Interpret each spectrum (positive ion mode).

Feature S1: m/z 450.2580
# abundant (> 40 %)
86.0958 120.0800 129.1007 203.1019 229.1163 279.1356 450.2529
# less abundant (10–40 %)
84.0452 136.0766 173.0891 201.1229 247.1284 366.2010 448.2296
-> Fragments with one fitting formula: 86.0958 C5H12N+. Formula: undetermined. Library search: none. RT = 2.2 min

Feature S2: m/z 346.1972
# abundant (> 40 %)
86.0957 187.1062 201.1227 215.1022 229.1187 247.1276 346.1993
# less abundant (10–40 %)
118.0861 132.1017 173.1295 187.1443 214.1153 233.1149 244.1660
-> Fragments with one fitting formula: 132.1017 C6H14NO2+, 118.0861 C5H12NO2+. Formula: undetermined. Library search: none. RT = 2.2 min

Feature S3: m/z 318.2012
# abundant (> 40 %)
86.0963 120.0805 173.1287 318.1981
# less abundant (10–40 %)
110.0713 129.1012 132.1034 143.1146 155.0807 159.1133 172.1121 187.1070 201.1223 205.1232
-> Fragments with one fitting formula: 173.1287 C8H17N2O2+, 172.1121 C12H14N+, 120.0805 C8H10N+, 110.0713 C5H8N3+, 86.0963 C5H12N+. Tentative formulas, best first: C14H28N3O5+, score 0.43. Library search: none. RT = 2.2 min

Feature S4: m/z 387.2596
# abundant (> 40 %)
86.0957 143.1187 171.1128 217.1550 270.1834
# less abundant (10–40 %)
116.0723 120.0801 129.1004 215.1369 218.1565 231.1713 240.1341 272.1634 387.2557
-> Peaks explained: 217.1550 C10H21N2O3+, 171.1128 C8H15N2O2+, 143.1187 C7H15N2O+, 86.0957 C5H12N+. Tentative composition C18H35N4O5+. (p = 0.80). RT = 2.2 min

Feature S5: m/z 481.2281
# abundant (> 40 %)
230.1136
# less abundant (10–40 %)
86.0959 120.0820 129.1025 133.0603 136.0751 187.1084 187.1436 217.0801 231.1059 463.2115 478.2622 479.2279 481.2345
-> Fragments with one fitting formula: 129.1025 C6H13N2O+, 86.0959 C5H12N+. Formula: undetermined. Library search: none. RT = 2.2 min

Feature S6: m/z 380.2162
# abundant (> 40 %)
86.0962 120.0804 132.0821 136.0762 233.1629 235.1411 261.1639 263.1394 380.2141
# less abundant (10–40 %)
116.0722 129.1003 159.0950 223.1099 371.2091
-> Fragments with one fitting formula: 136.0762 C8H10NO+, 120.0804 C8H10N+, 86.0962 C5H12N+. Formula: undetermined. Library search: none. RT = 2.2 min

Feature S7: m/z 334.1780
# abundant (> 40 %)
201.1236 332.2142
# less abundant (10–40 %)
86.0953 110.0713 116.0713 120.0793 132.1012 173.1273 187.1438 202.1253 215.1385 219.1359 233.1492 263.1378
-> Fragments with one fitting formula: 110.0713 C5H8N3+. Formula: undetermined. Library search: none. RT = 2.3 min

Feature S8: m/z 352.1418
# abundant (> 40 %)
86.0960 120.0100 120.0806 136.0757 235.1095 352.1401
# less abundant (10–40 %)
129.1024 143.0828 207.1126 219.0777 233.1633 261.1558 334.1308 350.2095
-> Precursor loses H2O to 334.1308. Tentative composition C14H26NO7S+. A better scan would help confirm this. RT = 2.3 min

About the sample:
Organism: Mus musculus
Instrument: maXis
Health: HCC
Strain: C57Bl/6
Material: feces
Treatment: high-fat diet
Method: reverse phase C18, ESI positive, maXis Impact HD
Antibiotics: none
Time: 11 months
Extract: ethanol-water (9:1)
Title: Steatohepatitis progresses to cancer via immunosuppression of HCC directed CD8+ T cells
